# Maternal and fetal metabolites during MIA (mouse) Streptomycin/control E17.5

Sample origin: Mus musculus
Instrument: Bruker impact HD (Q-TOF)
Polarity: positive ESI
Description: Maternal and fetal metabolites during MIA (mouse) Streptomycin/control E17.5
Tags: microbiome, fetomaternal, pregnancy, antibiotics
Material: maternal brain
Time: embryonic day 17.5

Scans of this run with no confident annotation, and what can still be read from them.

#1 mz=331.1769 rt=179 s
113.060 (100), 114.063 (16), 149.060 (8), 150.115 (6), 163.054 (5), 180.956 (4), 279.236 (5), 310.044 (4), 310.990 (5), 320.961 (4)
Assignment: Low-mass fragments fit 113.060 C6H9O2+. Ranked ion formulas (unconfirmed): C17H23N4O3+, score 0.16. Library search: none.

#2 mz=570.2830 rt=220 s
119.087 (5, C9H11+), 131.089 (4), 385.274 (100), 386.282 (27, C21H41NO3P+), 570.284 (14, precursor)
Assignment: Likely the lipid LPS 22:6 (C28H44NO9P, [M+H]+). Confidence 0.89.

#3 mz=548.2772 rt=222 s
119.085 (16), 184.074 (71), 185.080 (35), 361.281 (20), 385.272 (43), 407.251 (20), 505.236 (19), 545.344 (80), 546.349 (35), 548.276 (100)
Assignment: Ion formula probably C27H44NNaO7P+. This ion alone may not settle the call.

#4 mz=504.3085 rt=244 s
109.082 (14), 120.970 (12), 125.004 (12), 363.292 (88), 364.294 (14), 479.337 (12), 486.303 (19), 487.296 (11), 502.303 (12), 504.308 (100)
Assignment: Ion formula probably C25H47NO7P+.

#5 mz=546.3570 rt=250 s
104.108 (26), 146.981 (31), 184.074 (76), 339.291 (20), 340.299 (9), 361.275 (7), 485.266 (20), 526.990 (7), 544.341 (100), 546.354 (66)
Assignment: C28H53NO7P+; most likely C28H52NO7P as [M+H]+. No structure assigned.

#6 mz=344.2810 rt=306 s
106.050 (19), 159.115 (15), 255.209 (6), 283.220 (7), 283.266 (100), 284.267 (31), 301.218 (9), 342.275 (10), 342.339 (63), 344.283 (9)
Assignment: Ion formula probably C19H38NO4+. This scan alone may not settle the call. Some main peaks are unassigned, so the spectrum may be mixed.

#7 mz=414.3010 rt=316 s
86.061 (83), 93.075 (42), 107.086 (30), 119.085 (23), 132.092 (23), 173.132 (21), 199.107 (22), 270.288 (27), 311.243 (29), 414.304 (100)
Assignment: Ion formula probably C26H40NO3+.

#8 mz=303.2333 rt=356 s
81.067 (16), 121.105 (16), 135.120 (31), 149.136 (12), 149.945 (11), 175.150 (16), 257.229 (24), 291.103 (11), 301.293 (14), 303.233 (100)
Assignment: Losses from the precursor: CH2O2 to 257.229. No confident formula. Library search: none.

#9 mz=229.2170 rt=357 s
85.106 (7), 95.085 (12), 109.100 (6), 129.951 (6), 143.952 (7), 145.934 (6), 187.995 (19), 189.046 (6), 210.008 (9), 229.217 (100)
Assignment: No confident formula. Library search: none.

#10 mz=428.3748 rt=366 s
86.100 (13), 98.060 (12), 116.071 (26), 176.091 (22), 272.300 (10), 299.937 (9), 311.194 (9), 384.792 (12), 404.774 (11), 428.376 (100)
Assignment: Ion formula probably C25H50NO4+.

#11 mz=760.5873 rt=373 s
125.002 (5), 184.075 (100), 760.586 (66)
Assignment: The ion is C42H83NO8P+. This scan alone may not settle the call.

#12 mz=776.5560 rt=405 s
184.076 (73, C12H10NO+), 262.249 (17), 307.300 (21, C21H39O+), 366.145 (20), 385.273 (90), 386.281 (38, C21H41NO3P+), 392.295 (39), 635.539 (30), 693.988 (13), 776.557 (100, precursor)
Assignment: Ion formula probably C45H79NO7P+. Likely class: Glycerophospholipids. Confidence 0.74.

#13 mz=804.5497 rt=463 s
125.001 (7), 184.075 (100, C12H10NO+), 185.079 (6), 621.487 (9), 622.493 (6), 745.474 (6), 746.481 (5, C42H69NO8P+ (loss of C4H10)), 804.556 (21, precursor)
Assignment: Likely the lipid PC 38:7 (C46H78NO8P, [M+H]+). This scan alone may not settle the call. Confidence 0.79.

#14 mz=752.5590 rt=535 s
79.055 (6, C6H7+), 125.001 (5), 184.074 (100, C5H15NO4P+), 279.267 (6), 364.258 (7), 389.307 (32, C25H41O3+), 390.307 (9), 611.544 (9, C41H71O3+), 749.625 (6), 752.557 (28, precursor)
Assignment: Ion formula probably C43H79NO7P+. Likely class: Glycerophospholipids. Confidence 0.86.

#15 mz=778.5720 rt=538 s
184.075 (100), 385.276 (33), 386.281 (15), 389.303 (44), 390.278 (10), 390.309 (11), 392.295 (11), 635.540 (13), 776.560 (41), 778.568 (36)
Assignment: No confident formula. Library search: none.

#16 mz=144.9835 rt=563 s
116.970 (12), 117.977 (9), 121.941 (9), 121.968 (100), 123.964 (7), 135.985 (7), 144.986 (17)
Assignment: Likely inorganic or metal-containing ion. Confidence 0.80.

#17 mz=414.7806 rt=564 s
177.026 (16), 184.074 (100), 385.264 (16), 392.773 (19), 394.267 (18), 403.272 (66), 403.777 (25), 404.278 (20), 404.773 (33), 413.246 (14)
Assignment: No confident formula. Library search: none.

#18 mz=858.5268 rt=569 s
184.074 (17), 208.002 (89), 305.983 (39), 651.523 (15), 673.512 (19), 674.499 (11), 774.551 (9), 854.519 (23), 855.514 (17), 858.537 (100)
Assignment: Likely the lipid PS 40:6 (C46H78NO10P, [M+Na]+). Confidence 0.74.

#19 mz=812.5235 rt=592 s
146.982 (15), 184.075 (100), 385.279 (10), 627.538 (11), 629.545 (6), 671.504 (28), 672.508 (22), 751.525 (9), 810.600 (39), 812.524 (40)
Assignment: The ion is C47H75NO8P+.

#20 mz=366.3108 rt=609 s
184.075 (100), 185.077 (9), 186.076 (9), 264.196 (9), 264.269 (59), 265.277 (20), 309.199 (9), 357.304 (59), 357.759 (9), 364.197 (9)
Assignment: No confident formula. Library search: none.

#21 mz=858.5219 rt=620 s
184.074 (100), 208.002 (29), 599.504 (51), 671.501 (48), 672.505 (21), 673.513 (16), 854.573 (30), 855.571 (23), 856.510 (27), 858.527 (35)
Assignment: Ion formula probably C46H78NNaO10P+. This scan alone may not settle the call. Confidence 0.81.

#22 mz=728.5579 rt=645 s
184.074 (100, C5H15NO4P+), 185.079 (9), 339.291 (36, C21H39O3+), 340.294 (7), 390.281 (12, C27H36NO+), 542.495 (6, C36H64NO2+), 587.537 (6), 725.559 (13), 726.553 (7), 728.557 (29, precursor)
Assignment: The ion is C41H79NO7P+. Likely class: Glycerophospholipids. This scan alone may not settle the call. Confidence 0.96.

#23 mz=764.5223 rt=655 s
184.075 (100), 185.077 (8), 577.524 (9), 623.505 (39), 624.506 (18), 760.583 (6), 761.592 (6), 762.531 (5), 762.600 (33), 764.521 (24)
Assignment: The ion is C43H75NO8P+. This scan alone may not settle the call.

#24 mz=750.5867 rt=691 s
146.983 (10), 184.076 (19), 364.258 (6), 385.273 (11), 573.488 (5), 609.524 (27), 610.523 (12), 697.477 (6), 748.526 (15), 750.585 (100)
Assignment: No confident formula. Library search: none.

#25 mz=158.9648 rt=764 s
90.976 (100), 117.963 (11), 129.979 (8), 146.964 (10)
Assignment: Likely inorganic or metal-containing ion. Confidence 0.65.

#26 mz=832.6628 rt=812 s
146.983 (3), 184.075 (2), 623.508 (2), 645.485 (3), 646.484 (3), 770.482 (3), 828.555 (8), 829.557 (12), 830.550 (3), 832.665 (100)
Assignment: Ion formula probably C48H91NNaO8+.

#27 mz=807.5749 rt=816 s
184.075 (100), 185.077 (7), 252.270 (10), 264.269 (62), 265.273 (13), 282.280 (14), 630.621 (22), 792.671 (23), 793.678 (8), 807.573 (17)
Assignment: The ion is C46H81NO8P+. What was isolated is the M+1 isotope of that ion.

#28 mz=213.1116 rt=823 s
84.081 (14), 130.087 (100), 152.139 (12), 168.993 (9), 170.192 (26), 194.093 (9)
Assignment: Low-mass fragments fit 84.081 C5H10N+. No confident formula. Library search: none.
